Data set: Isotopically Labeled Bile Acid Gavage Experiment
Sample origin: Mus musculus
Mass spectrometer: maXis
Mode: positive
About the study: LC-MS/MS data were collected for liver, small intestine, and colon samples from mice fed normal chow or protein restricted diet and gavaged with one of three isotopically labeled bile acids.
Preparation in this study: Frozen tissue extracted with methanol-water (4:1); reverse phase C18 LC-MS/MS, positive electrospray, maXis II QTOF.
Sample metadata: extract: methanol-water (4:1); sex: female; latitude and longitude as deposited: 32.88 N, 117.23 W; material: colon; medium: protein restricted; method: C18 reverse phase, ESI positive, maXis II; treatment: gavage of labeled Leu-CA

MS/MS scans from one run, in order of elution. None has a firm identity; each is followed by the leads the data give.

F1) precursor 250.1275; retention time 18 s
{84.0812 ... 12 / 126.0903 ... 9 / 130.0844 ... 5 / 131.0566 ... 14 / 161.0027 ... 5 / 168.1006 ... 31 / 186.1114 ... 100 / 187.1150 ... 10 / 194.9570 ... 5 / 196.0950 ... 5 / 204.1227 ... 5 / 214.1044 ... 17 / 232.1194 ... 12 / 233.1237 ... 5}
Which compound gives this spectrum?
Candidate ion formulas, none certain: C10H20NO6+ 0.82. The first would be C10H19NO6 as [M+H]+. Assuming C10H20NO6+: fragment formulas: 204.1227 C9H18NO4+, 196.0950 C10H14NO3+, 186.1114 C9H16NO3+, 168.1006 C9H14NO2+, 130.0844 C6H12NO2+, 126.0903 C7H12NO+, 84.0812 C5H10N+. Precursor loses 2 H2O to 214.1044, CH2O2 + H2O to 186.1114.

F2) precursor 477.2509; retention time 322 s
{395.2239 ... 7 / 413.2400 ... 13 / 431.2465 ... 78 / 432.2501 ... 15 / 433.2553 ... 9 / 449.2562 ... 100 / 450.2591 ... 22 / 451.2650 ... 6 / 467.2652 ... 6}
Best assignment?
Candidate ion formulas, none certain: C23H43O6P2+ 0.10.

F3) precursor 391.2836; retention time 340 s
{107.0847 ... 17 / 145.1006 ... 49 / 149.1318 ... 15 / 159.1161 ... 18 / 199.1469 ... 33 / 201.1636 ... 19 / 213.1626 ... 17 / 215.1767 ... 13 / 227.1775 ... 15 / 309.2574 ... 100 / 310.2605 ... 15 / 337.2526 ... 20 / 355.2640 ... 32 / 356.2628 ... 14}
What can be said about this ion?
The ion is C24H39O4+. A better scan would help confirm this.

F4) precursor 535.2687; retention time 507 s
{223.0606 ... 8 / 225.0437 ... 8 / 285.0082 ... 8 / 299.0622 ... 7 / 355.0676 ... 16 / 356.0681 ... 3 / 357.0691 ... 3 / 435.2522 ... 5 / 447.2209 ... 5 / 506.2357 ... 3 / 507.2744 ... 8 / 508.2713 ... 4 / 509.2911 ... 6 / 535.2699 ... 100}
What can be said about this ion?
Likely siloxane background ion. A better scan would help confirm this. (p = 0.93)

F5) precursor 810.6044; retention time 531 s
{146.9805 ... 13 / 184.0725 ... 100 <C5H15NO4P+> / 185.0753 ... 7 / 207.9946 ... 7 / 605.5502 ... 5 / 624.5040 ... 4 / 627.5341 ... 10 / 628.5284 ... 6 <C40H70NO4+ loss of C6H15O4P> / 751.5216 ... 6 <C43H76O8P+ loss of C3H9N> / 808.5776 ... 4 / 810.5988 ... 13 <C46H85NO8P+ (precursor)>}
What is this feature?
Likely formula C46H84NO8P ([M+H]+, ion C46H85NO8P+). Class: Glycerophospholipids. A better scan would help confirm this. (p = 0.86)

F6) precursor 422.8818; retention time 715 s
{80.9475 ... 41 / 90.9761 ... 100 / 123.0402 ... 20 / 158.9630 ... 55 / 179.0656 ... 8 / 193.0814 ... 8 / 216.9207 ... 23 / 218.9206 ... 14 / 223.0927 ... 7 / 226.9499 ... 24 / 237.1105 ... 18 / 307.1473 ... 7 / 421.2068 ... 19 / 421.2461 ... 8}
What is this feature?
Likely inorganic or metal-containing ion. (p = 0.80)
